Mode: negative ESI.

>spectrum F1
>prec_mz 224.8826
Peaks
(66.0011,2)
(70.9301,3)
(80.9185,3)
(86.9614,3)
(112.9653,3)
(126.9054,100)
Likely inorganic or metal-containing ion. (p = 0.65). RT = 23.7 min Collision energy 37.

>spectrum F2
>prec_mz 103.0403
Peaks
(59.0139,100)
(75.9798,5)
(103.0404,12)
Ion formula C4H7O3-; adduct and structure open. This scan alone may not settle the call. (p = 0.98). RT = 23.7 min Collision energy 37.

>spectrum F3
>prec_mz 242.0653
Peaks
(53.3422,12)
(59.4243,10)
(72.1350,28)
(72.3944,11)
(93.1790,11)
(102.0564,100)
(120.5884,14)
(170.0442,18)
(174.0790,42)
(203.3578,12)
Ion formula C8H13NNaO6-; adduct and structure open. Another ion of the same compound would help confirm this. Much of the strong signal is not assigned to this ion. RT = 23.8 min Collision energy 37.

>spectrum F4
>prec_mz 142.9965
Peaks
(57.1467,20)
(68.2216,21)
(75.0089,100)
Tentatively Glycolic acid, O=C(O)CO (C2H4O3, [M-H+HCOONa]-). Another ion of the same compound would help confirm this. (p = 0.63). RT = 23.8 min Collision energy 37.

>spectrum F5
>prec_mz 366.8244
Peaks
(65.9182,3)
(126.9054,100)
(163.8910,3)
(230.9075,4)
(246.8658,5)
Likely inorganic or metal-containing ion. (p = 0.65). RT = 23.8 min Collision energy 37.

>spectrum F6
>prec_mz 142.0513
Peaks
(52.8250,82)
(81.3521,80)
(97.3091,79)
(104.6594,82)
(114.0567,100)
Ion formula C6H8NO3-; adduct and structure open. Another ion of the same compound would help confirm this. Much of the strong signal is not assigned to this ion. RT = 23.8 min Collision energy 37.

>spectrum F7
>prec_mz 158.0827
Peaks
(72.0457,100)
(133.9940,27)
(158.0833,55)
Ion formula C7H12NO3-; adduct and structure open. This scan alone may not settle the call. (p = 0.95). RT = 23.8 min Collision energy 37.

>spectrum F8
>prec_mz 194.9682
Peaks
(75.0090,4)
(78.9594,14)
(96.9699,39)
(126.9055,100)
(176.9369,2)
Likely inorganic or metal-containing ion. (p = 0.65) The spectrum may be mixed. RT = 23.8 min Collision energy 37.

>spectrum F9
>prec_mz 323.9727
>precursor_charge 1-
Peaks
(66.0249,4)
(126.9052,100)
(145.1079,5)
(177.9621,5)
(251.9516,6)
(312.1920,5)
Likely inorganic or metal-containing ion. (p = 0.65). RT = 23.8 min Collision energy 37.

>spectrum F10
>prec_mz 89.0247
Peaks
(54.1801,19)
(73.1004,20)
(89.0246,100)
Tentative composition C3H5O3-. This scan alone may not settle the call. RT = 23.8 min Collision energy 37.

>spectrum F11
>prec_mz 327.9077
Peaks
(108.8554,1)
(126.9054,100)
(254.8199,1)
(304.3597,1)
Likely inorganic or metal-containing ion. (p = 0.65). RT = 23.8 min Collision energy 37.

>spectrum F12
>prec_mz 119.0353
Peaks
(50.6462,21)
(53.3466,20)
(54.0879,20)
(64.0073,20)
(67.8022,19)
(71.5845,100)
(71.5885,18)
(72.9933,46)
Ion formula C4H7O4-; adduct and structure open. This scan alone may not settle the call. Much of the strong signal is not assigned to this ion. RT = 23.9 min Collision energy 37.

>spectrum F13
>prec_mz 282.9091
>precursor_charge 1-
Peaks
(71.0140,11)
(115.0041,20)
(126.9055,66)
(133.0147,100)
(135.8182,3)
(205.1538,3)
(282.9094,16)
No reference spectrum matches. Formula: undetermined. RT = 23.9 min Collision energy 37.

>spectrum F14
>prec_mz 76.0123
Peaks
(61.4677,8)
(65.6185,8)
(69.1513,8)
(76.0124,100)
Ion formula C2H3O3-; adduct and structure open. The selected precursor is its M+1 isotope peak. RT = 23.9 min Collision energy 37.

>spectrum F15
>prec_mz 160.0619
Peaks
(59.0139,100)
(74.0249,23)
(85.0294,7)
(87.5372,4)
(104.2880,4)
Fragments: 85.0294 C4H5O2-, 74.0249 C2H4NO2-, 59.0139 C2H3O2-. Ion formula C6H10NO4-; adduct and structure open. Possibly formed in the source. (p = 1.00). RT = 23.9 min Collision energy 37.

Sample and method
Sample origin: Mus musculus
Mass spectrometer: Thermo Q Exactive Plus Orbitrap
Sample: time: 60 min after glutamine; treatment: 5 mM glutamine resupply after glutamine-free medium; genotype: wild type; material: primary hepatocytes; chromatography: Other; HILICpak VT50 2D column (150 mm x 2.0 mm, 5 µm particle size, Shodex, Japan)
Title: GLS2KO vs WT mouse hepatocytes
Repository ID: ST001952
